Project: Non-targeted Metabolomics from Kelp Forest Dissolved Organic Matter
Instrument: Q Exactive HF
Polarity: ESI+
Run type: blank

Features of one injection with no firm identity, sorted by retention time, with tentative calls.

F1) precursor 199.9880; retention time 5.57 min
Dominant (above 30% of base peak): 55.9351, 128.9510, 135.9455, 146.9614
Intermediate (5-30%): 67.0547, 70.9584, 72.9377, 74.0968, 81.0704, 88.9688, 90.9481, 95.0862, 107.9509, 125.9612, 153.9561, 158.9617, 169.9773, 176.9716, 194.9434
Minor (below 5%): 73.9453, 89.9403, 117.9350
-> Reads as inorganic or metal-containing ion. Estimated probability 0.80.

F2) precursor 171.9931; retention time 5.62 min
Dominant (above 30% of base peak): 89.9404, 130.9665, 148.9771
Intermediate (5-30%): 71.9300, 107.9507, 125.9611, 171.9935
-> Reads as inorganic or metal-containing ion. Estimated probability 0.80.

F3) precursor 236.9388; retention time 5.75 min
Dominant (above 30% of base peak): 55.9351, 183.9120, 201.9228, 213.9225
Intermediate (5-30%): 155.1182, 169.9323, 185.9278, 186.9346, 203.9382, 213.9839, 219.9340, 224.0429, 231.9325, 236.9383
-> Reads as inorganic or metal-containing ion. Estimated probability 0.80.

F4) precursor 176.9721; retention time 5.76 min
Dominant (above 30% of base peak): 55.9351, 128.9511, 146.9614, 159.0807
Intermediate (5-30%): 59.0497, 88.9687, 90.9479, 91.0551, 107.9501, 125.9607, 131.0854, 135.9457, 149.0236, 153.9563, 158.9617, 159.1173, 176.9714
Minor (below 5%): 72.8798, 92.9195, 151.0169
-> Reads as inorganic or metal-containing ion. Estimated probability 0.80.

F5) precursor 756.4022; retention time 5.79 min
Dominant (above 30% of base peak): 89.0602 [C4H9O2+], 193.0495 [C10H9O4+]
Intermediate (5-30%): 133.0860 [C6H13O3+], 149.0233 [C8H5O3+], 224.2786, 237.0761 [C12H13O5+], 281.1009
Minor (below 5%): 55.0185 [C3H3O+], 64.0967, 108.8895, 173.9739, 310.6915, 509.3872, 530.2615, 628.2755
-> Ion formula probably C34H62NO17+. Estimated probability 0.70.

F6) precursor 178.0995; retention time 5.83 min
Dominant (above 30% of base peak): 55.0549 [C4H7+], 83.0861 [C6H11+], 97.1017 [C7H13+], 125.0963, 178.0995 [C8H17ClNO+ (precursor)]
Intermediate (5-30%): 55.0185 [C3H3O+], 57.0706 [C4H9+], 69.0341 [C4H5O+], 69.0705 [C5H9+], 72.0451 [C3H6NO+], 81.0705 [C6H9+], 86.0605 [C4H8NO+], 88.0219, 100.0760 [C5H10NO+], 100.1125 [C6H14N+], 107.0860, 142.1228 [C8H16NO+]
Minor (below 5%): 58.0659 [C3H8N+], 67.0548 [C5H7+], 79.0548 [C6H7+], 83.0497 [C5H7O+], 88.0763 [C4H10NO+]
-> Likely formula C8H16ClNO ([M+H]+, ion C8H17ClNO+). Estimated probability 0.89.
Possible structures for C8H16ClNO [M+H]+ (probability): 8-chlorooctanamide, NC(=O)CCCCCCCCl: 0.34 | 3-chlorooctanamide, CCCCCC(Cl)CC(N)=O: 0.06 | not listed: 0.60

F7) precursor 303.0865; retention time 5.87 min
Dominant (above 30% of base peak): 215.0703 [C13H11O3+]
Intermediate (5-30%): 183.0443 [C12H7O2+], 187.0759 [C12H11O2+], 200.0467, 247.0969 [C14H15O4+], 303.0854 [C16H15O6+ (precursor)]
Minor (below 5%): 144.0569, 155.0493 [C11H7O+], 184.0515, 224.2785, 232.0707
-> Likely COc1cc(C=O)cc(-c2cc(C=O)cc(OC)c2O)c1O (C16H14O6, [M+H]+). Estimated probability 0.71.
Possible structures for C16H14O6 [M+H]+ (probability): COc1cc(C=O)cc(-c2cc(C=O)cc(OC)c2O)c1O: 0.71 | not listed: 0.29

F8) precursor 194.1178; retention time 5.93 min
Dominant (above 30% of base peak): 135.0441 [C8H7O2+], 194.1175 [C11H16NO2+ (precursor)]
Intermediate (5-30%): 58.0657 [C3H8N+], 138.0550 [C7H8NO2+], 138.1001, 141.9705, 170.9736
Minor (below 5%): 82.9337, 84.9661, 149.0599 [C9H9O2+]
-> Tentatively (4-carboxyphenyl)methyl-trimethylazanium, C[N+](C)(C)Cc1ccc(C(=O)O)cc1 (C11H16NO2, [M]+). Estimated probability 0.55.
Possible structures for C11H16NO2 [M]+ (probability): (4-carboxyphenyl)methyl-trimethylazanium, C[N+](C)(C)Cc1ccc(C(=O)O)cc1: 0.55 | (3-carboxyphenyl)methyl-trimethylazanium, C[N+](C)(C)Cc1cccc(C(=O)O)c1: 0.06 | not listed: 0.39

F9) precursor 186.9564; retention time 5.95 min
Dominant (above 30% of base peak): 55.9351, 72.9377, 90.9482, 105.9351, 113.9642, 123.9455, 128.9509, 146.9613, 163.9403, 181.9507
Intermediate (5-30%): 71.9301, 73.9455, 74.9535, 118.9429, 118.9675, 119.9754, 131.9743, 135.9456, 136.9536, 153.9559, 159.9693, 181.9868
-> Reads as inorganic or metal-containing ion. Estimated probability 0.80.

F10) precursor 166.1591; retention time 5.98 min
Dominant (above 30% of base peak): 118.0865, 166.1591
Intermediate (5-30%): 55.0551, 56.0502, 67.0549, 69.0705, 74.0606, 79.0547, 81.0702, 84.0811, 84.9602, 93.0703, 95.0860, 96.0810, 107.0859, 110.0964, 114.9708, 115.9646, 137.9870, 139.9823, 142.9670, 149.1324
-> Ion formula probably C11H20N+.

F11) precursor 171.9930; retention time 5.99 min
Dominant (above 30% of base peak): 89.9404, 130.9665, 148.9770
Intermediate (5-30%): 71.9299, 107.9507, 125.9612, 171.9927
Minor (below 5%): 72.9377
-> Reads as inorganic or metal-containing ion. Estimated probability 0.80.

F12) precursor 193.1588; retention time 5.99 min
Dominant (above 30% of base peak): 69.0705 [C5H9+], 137.0962 [C9H13O+], 193.1587 [C13H21O+ (precursor)]
Intermediate (5-30%): 95.0861 [C7H11+], 97.0650 [C6H9O+], 107.0855 [C8H11+], 109.1012 [C8H13+], 111.1169 [C8H15+], 118.9631, 119.0856 [C9H11+], 121.1012 [C9H13+], 123.0807 [C8H11O+], 133.1013 [C10H13+], 135.1167 [C10H15+], 141.9791, 169.9741, 175.1486 [C13H19+], 176.0659
Minor (below 5%): 81.0705 [C6H9+], 91.0541 [C7H7+], 105.0702 [C8H9+], 125.0959 [C8H13O+]
-> Tentatively Ionone, CC(=O)C=CC1C(C)=CCCC1(C)C (C13H20O, [M+H]+). Estimated probability 0.56.
Possible structures for C13H20O [M+H]+ (probability): Ionone, CC(=O)C=CC1C(C)=CCCC1(C)C: 0.56 | Cycloionone, CC1=CC=C2C(C)(C)CCCC2(C)O1: 0.06 | not listed: 0.38

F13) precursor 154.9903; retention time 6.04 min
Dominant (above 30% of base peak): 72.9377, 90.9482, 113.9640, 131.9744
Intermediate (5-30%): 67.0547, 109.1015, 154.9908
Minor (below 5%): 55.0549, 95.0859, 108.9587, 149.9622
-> Reads as inorganic or metal-containing ion. Estimated probability 0.80.

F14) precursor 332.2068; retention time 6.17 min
Dominant (above 30% of base peak): 74.0970 [C4H12N+]
Intermediate (5-30%): 216.8375, 216.8632, 285.8521, 303.3180, 308.8651
-> Ion formula probably C16H30NO6+. Estimated probability 0.51.

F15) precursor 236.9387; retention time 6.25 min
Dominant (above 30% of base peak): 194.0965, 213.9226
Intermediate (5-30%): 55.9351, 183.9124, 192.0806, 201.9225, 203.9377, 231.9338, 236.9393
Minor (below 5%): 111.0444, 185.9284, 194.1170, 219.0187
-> Reads as inorganic or metal-containing ion. This scan alone may not settle the call. Estimated probability 0.78.

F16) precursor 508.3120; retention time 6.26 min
Dominant (above 30% of base peak): 89.0602 [C4H9O2+], 121.0650 [C8H9O+]
Intermediate (5-30%): 87.0446 [C4H7O2+], 93.0705 [C7H9+], 133.0860 [C6H13O3+], 147.0805 [C10H11O+], 165.0911 [C10H13O2+], 209.1172 [C12H17O3+]
Minor (below 5%): 91.0549, 103.0546, 177.1118 [C8H17O4+], 220.8790
-> Likely OCCOCCOCCOCCOCCOCCOCCOCCOCCOc1ccccc1 (C24H42O10, [M+NH4]+). Estimated probability 0.76.
Possible structures for C24H42O10 [M+NH4]+ (probability): OCCOCCOCCOCCOCCOCCOCCOCCOCCOc1ccccc1: 0.76 | not listed: 0.24

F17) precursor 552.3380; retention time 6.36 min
Dominant (above 30% of base peak): 89.0602 [C4H9O2+], 121.0650 [C8H9O+]
Intermediate (5-30%): 87.0447 [C4H7O2+], 93.0704 [C7H9+], 133.0861 [C6H13O3+], 147.0809 [C10H11O+], 165.0910 [C10H13O2+], 217.1581
Minor (below 5%): 91.0547 [C7H7+], 103.0549, 177.1117 [C8H17O4+], 209.1172 [C12H17O3+]
-> Likely OCCOCCOCCOCCOCCOCCOCCOCCOCCOCCOc1ccccc1 (C26H46O11, [M+NH4]+). Estimated probability 0.74.
Possible structures for C26H46O11 [M+NH4]+ (probability): OCCOCCOCCOCCOCCOCCOCCOCCOCCOCCOc1ccccc1: 0.74 | not listed: 0.26

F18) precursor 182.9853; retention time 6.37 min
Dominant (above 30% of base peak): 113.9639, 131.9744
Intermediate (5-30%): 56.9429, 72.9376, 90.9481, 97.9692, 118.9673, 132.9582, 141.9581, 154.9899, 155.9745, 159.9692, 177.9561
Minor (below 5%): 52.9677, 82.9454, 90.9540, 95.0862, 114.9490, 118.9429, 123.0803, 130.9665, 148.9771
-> Reads as inorganic or metal-containing ion. Estimated probability 0.80.

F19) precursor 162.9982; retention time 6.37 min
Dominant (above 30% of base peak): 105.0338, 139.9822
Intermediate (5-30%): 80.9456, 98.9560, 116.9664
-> Reads as inorganic or metal-containing ion. This scan alone may not settle the call. Estimated probability 0.78.

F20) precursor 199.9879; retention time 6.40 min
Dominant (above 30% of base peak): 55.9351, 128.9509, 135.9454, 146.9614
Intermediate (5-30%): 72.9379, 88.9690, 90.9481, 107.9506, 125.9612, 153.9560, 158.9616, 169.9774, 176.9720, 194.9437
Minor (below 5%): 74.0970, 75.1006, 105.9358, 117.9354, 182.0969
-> Reads as inorganic or metal-containing ion. Estimated probability 0.80.

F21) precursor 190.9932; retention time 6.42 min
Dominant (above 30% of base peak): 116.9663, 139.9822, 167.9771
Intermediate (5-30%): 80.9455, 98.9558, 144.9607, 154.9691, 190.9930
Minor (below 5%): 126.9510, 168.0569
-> Reads as inorganic or metal-containing ion. Estimated probability 0.80.

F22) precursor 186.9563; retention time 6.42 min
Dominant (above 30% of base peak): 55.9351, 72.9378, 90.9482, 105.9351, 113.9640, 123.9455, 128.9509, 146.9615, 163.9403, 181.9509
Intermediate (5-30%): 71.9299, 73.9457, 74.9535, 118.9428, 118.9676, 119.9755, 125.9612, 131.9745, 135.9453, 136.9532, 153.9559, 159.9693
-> Reads as inorganic or metal-containing ion. Estimated probability 0.80.
